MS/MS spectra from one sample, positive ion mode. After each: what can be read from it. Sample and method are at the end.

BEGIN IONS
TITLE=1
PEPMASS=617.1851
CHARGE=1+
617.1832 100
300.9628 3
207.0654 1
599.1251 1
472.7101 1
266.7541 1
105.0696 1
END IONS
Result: Tentative composition C28H34NaO14+. Another ion of the same compound would help confirm this. Elutes at 332 s. Collision energy 40.

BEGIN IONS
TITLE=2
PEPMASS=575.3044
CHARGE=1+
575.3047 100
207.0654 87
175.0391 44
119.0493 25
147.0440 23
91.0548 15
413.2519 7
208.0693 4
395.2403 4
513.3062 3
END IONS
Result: Tentative composition C26H48NaO12+. Another ion of the same compound would help confirm this. Elutes at 333 s. Collision energy 40.
Fragment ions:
  m/z 91.0548 C7H7+
  m/z 119.0493 C8H7O+
  m/z 147.0440 C9H7O2+
  m/z 175.0391 C10H7O3+
  m/z 207.0654 C11H11O4+
  m/z 395.2403 C20H36NaO6+ loss of C6H12O6
  m/z 413.2519 C20H38NaO7+ loss of C6H10O5
  m/z 513.3062 C25H46NaO9+ loss of CH2O3
  m/z 575.3047 C26H48NaO12+ (precursor)

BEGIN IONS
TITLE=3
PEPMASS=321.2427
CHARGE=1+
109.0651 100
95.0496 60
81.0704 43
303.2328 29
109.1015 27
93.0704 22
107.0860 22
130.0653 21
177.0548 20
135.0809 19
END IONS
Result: C20H33O3+; most likely C20H32O3 as [M+H]+. No structure assigned. The spectrum may be mixed. Elutes at 335 s. Collision energy 40.
Fragment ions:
  m/z 81.0704 C6H9+
  m/z 93.0704 C7H9+
  m/z 95.0496 C6H7O+
  m/z 107.0860 C8H11+
  m/z 109.0651 C7H9O+
  m/z 109.1015 C8H13+
  m/z 135.0809 C9H11O+ loss of C11H22O2
  m/z 303.2328 C20H31O2+ loss of H2O

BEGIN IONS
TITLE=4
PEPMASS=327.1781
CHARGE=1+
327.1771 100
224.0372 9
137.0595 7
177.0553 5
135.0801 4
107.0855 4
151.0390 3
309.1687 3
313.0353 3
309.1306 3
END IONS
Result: Tentative composition C15H28NaO6+. Another ion of the same compound would help confirm this. The spectrum may be mixed. Elutes at 336 s. Collision energy 40.
Fragment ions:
  m/z 107.0855 C8H11+
  m/z 135.0801 C9H11O+ loss of C6H17NaO5
  m/z 137.0595 C8H9O2+ loss of C7H19NaO4
  m/z 151.0390 C8H7O3+ loss of C7H21NaO3
  m/z 309.1687 C15H26NaO5+ loss of H2O
  m/z 327.1771 C15H28NaO6+ (precursor)

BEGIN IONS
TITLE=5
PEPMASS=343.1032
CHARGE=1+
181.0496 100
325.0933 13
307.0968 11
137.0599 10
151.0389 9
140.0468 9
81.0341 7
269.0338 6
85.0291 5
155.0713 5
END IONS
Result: [M+H-H2O]+ of C15H20O10; a weak lead is COc1cc(C(=O)OCC2OC(O)C(O)C(O)C2O)cc(OC)c1O or something close to it. Likely class: Tannins. The spectrum may be mixed. Elutes at 336 s. Collision energy 40.
Possible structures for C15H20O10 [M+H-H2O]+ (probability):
  0.54 COc1cc(C(=O)OCC2OC(O)C(O)C(O)C2O)cc(OC)c1O
  0.05 Benzoic acid + 1O, 2MeO, O-Hex, COc1cc(C(=O)OC2OC(CO)C(O)C(O)C2O)cc(OC)c1O
  0.41 none of these
Fragment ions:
  m/z 81.0341 C5H5O+
  m/z 85.0291 C4H5O2+
  m/z 137.0599 C8H9O2+
  m/z 151.0389 C8H7O3+ loss of C7H12O6
  m/z 155.0713 C8H11O3+ loss of C7H8O6
  m/z 181.0496 C9H9O4+ loss of C6H10O5
  m/z 325.0933 C15H17O8+ loss of H2O

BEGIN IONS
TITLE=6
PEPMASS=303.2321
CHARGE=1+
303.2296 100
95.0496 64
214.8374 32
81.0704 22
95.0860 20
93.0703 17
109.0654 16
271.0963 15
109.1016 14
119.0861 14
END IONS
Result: Small ions: 119.0861 C9H11+, 109.1016 C8H13+, 109.0654 C7H9O+, 95.0860 C7H11+, 95.0496 C6H7O+, 93.0703 C7H9+, 81.0704 C6H9+. The spectrum may be mixed. Elutes at 336 s. Collision energy 40.

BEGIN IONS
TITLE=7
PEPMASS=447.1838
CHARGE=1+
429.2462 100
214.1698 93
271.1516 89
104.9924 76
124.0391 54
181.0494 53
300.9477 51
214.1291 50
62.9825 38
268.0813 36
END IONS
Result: Mass differences fit C6H8O6 to 271.1516. Elutes at 336 s. Collision energy 40.

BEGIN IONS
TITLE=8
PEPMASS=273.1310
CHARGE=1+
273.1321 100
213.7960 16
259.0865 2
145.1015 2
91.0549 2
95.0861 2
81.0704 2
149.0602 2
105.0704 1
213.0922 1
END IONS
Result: Small ions: 145.1015 C11H13+, 105.0704 C8H9+, 95.0861 C7H11+, 91.0549 C7H7+, 81.0704 C6H9+. Elutes at 338 s. Collision energy 40.

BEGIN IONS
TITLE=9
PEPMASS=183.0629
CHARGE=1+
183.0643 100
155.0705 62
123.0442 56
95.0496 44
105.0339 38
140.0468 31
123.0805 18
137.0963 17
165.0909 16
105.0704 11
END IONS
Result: No confident match or formula. Elutes at 339 s. Collision energy 40.

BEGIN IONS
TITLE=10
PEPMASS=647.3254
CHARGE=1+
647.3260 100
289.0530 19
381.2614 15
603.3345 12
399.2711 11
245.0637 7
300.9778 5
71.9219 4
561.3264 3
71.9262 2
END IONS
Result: Mass differences fit C3H2O3 to 561.3264. Elutes at 339 s. Collision energy 40.

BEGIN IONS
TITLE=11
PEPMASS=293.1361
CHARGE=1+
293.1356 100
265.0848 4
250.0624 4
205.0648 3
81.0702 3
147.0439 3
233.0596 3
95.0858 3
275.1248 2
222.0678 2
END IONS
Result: C14H22NaO5+; most likely C14H22O5 as [M+Na]+. No structure assigned. A better scan would help confirm this. The spectrum may be mixed. Elutes at 340 s. Collision energy 40.
Fragment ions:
  m/z 81.0702 C6H9+
  m/z 95.0858 C7H11+ loss of C7H11NaO5
  m/z 147.0439 C9H7O2+ loss of C5H15NaO3
  m/z 275.1248 C14H20NaO4+ loss of H2O
  m/z 293.1356 C14H22NaO5+ (precursor)

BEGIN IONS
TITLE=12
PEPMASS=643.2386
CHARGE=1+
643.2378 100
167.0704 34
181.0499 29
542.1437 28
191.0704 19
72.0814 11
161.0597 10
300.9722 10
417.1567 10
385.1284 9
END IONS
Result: C33H39O13+; most likely C33H38O13 as [M+H]+. No structure assigned. Elutes at 340 s. Collision energy 40.
Fragment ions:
  m/z 161.0597 C10H9O2+
  m/z 167.0704 C9H11O3+
  m/z 181.0499 C9H9O4+
  m/z 191.0704 C11H11O3+
  m/z 385.1284 C21H21O7+
  m/z 417.1567 C22H25O8+
  m/z 542.1437 C27H26O12+•
  m/z 643.2378 C33H39O13+ (precursor)

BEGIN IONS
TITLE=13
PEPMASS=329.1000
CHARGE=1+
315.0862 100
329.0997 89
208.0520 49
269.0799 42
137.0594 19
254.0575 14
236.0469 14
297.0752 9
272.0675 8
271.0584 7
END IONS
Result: Mass differences fit C2H4O2 to 269.0799. Candidate ion formulas, none certain: C16H18NaO6+, score 0.49. The spectrum may be mixed. Elutes at 341 s. Collision energy 40.

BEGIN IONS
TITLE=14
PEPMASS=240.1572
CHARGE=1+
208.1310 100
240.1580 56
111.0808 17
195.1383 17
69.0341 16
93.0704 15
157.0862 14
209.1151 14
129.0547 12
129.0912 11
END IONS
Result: Tentative composition C11H23NNaO3+. Another ion of the same compound would help confirm this. Elutes at 344 s. Collision energy 40.
Fragment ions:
  m/z 69.0341 C4H5O+ loss of C7H18NNaO2
  m/z 93.0704 C7H9+ loss of C4H14NNaO3
  m/z 111.0808 C7H11O+ loss of C4H12NNaO2
  m/z 129.0547 C6H9O3+ loss of C5H14NNa
  m/z 129.0912 C7H13O2+ loss of C4H10NNaO
  m/z 157.0862 C8H13O3+ loss of C3H10NNa
  m/z 208.1310 C10H19NNaO2+ loss of CH4O
  m/z 209.1151 C10H18NaO3+ loss of CH5N
  m/z 240.1580 C11H23NNaO3+ (precursor)

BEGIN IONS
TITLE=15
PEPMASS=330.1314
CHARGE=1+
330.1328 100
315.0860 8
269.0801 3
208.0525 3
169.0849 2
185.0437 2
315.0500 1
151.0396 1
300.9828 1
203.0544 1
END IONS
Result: Not annotated. Elutes at 347 s. Collision energy 40.

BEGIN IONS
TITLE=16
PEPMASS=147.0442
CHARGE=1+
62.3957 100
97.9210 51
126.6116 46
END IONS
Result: Composition C9H7O2+; not identified further. Possibly formed in the source. Much of the strong signal is not assigned to this ion. The spectrum may be mixed. Elutes at 348 s. Collision energy 40.

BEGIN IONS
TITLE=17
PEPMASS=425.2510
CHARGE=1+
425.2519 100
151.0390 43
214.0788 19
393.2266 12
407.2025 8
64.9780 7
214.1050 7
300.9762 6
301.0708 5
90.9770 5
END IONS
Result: No confident match or formula. The spectrum may be mixed. Elutes at 348 s. Collision energy 40.

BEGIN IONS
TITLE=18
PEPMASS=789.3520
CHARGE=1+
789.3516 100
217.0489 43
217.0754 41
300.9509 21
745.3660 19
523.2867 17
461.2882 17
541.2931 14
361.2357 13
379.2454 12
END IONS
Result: Mass differences fit CO2 to 745.3660. Elutes at 349 s. Collision energy 40.

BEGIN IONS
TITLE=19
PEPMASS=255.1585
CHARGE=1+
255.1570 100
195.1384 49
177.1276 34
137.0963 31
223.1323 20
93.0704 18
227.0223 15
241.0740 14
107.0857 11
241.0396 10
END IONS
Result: Mass differences fit CH4O to 223.1323, C2H4O2 to 195.1384. Candidate ion formulas, none certain: C14H23O4+, score 0.86. The first would be C14H22O4 as [M+H]+. If C14H23O4+: fragments: 195.1384 C12H19O2+, 177.1276 C12H17O+, 137.0963 C9H13O+, 107.0857 C8H11+, 93.0704 C7H9+. The spectrum may be mixed. Elutes at 349 s. Collision energy 40.

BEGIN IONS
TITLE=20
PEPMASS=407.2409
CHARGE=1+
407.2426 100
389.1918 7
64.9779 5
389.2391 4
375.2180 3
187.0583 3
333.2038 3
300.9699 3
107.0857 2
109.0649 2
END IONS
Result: Small ions: 107.0857 C8H11+. The spectrum may be mixed. Elutes at 349 s. Collision energy 40.

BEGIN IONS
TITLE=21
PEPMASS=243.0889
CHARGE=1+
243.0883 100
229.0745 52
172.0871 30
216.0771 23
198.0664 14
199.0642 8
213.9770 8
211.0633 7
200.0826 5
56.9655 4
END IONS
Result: Composition C12H11N4O2+; not identified further. A better scan would help confirm this. The spectrum may be mixed. Elutes at 352 s. Collision energy 40.

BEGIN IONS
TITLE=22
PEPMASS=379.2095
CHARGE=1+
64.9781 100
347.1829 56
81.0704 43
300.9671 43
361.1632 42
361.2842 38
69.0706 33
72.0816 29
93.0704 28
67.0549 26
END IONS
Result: Small ions: 93.0704 C7H9+, 81.0704 C6H9+, 72.0816 C4H10N+, 69.0706 C5H9+, 67.0549 C5H7+. The spectrum may be mixed. Elutes at 352 s. Collision energy 40.

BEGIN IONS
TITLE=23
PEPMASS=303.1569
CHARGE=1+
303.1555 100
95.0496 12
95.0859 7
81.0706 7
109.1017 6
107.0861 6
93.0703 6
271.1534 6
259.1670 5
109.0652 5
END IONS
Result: Mass differences fit CO2 to 259.1670. Small ions: 109.1017 C8H13+, 109.0652 C7H9O+, 107.0861 C8H11+, 95.0859 C7H11+, 95.0496 C6H7O+, 93.0703 C7H9+, 81.0706 C6H9+. Candidate ion formulas, none certain: C16H24NaO4+, score 0.26. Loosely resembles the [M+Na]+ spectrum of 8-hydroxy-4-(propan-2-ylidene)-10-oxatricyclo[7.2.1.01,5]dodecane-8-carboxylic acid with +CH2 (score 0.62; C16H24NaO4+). Elutes at 353 s. Collision energy 40.

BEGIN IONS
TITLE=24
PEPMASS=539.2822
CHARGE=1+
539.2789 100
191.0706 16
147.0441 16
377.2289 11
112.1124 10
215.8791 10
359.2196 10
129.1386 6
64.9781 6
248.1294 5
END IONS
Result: Mass differences fit C6H10O5 to 377.2289, C6H12O6 to 359.2196. Small ions: 129.1386 C7H17N2+, 112.1124 C7H14N+. Candidate ion formulas, none certain: C22H44N4O9P+, score 0.31. Elutes at 355 s. Collision energy 40.

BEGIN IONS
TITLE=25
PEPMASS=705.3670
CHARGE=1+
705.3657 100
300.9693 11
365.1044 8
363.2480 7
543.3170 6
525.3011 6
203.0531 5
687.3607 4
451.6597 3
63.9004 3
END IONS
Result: Tentative composition C32H58NaO15+. Elutes at 355 s. Collision energy 40.
Fragment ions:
  m/z 203.0531 C6H12NaO6+
  m/z 300.9693 C6H5O14+
  m/z 365.1044 C21H17O6+
  m/z 687.3607 C32H56NaO14+ loss of H2O
  m/z 705.3657 C32H58NaO15+ (precursor)

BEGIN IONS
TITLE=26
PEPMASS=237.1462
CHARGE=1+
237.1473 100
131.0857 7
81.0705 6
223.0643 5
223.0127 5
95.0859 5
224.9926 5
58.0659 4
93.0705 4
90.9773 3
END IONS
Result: C12H22NaO3+; most likely C12H22O3 as [M+Na]+. No structure assigned. The spectrum may be mixed. Elutes at 357 s. Collision energy 40.
Fragment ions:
  m/z 81.0705 C6H9+ loss of C6H13NaO3
  m/z 93.0705 C7H9+ loss of C5H13NaO3
  m/z 95.0859 C7H11+ loss of C5H11NaO3
  m/z 131.0857 C10H11+ loss of C2H11NaO3
  m/z 237.1473 C12H22NaO3+ (precursor)

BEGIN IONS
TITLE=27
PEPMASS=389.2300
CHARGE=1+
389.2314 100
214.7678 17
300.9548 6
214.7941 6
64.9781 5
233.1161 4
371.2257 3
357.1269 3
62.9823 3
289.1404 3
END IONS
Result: Composition C21H34NaO5+; not identified further. Another ion of the same compound would help confirm this. The spectrum may be mixed. Elutes at 357 s. Collision energy 40.

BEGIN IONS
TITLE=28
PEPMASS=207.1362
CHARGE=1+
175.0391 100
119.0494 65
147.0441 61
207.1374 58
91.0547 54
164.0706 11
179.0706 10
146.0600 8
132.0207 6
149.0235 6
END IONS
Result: Unassigned. The spectrum may be mixed. Elutes at 361 s. Collision energy 40.

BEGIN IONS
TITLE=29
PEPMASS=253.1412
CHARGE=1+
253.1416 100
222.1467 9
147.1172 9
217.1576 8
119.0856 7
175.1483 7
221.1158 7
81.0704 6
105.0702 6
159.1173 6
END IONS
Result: C12H22NaO4+; most likely C12H22O4 as [M+Na]+. No structure assigned. The spectrum may be mixed. Elutes at 361 s. Collision energy 40.
Fragment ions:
  m/z 81.0704 C6H9+ loss of C6H13NaO4
  m/z 105.0702 C8H9+ loss of C4H13NaO4
  m/z 119.0856 C9H11+ loss of C3H11NaO4
  m/z 147.1172 C11H15+ loss of CH7NaO4
  m/z 159.1173 C12H15+ loss of H7NaO4
  m/z 221.1158 C11H18NaO3+ loss of CH4O
  m/z 253.1416 C12H22NaO4+ (precursor)

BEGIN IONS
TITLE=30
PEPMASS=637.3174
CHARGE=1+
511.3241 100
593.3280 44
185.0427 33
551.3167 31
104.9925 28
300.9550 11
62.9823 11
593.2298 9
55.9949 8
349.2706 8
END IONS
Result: Mass differences fit CO2 to 593.3280, C3H2O3 to 551.3167. Elutes at 362 s. Collision energy 40.

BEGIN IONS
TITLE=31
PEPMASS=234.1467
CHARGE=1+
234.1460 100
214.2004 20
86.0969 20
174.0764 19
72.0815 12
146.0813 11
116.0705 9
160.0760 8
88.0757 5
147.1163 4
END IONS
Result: Small ions: 146.0813 C6H12NO3+, 116.0705 C5H10NO2+, 88.0757 C4H10NO+, 86.0969 C5H12N+, 72.0815 C4H10N+. Often a marker: 86.0969 (leucine or isoleucine immonium); isomers are possible. Elutes at 362 s. Collision energy 40.

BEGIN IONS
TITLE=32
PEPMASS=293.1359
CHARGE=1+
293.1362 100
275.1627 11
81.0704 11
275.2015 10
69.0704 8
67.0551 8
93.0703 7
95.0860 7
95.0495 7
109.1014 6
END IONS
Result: C14H22NaO5+; most likely C14H22O5 as [M+Na]+. No structure assigned. The spectrum may be mixed. Elutes at 363 s. Collision energy 40.
Fragment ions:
  m/z 67.0551 C5H7+
  m/z 69.0704 C5H9+
  m/z 81.0704 C6H9+
  m/z 93.0703 C7H9+
  m/z 95.0495 C6H7O+ loss of C8H15NaO4
  m/z 95.0860 C7H11+ loss of C7H11NaO5
  m/z 109.1014 C8H13+ loss of C6H9NaO5
  m/z 293.1362 C14H22NaO5+ (precursor)

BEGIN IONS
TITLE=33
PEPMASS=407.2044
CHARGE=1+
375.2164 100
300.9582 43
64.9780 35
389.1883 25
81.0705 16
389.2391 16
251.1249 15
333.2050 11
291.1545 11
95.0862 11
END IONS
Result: Tentative composition C20H32NaO7+. The spectrum may be mixed. Elutes at 366 s. Collision energy 40.

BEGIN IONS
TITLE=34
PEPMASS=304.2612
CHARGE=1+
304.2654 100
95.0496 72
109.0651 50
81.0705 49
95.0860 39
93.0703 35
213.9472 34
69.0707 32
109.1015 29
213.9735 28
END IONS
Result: Tentative composition C20H34NO+. Elutes at 367 s. Collision energy 40.
Fragment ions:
  m/z 69.0707 C5H9+
  m/z 81.0705 C6H9+
  m/z 93.0703 C7H9+
  m/z 95.0496 C6H7O+
  m/z 95.0860 C7H11+
  m/z 109.0651 C7H9O+ loss of C13H25N
  m/z 109.1015 C8H13+ loss of C12H21NO
  m/z 304.2654 C20H34NO+ (precursor)

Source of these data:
Sample origin: Triticum aestivum
Mass spectrometer: Thermo Q Exactive HF-X Orbitrap
Material: grain
Strain: Zhengmai 7698
Method: positive polarity, C18
Extract: 80% methanol
This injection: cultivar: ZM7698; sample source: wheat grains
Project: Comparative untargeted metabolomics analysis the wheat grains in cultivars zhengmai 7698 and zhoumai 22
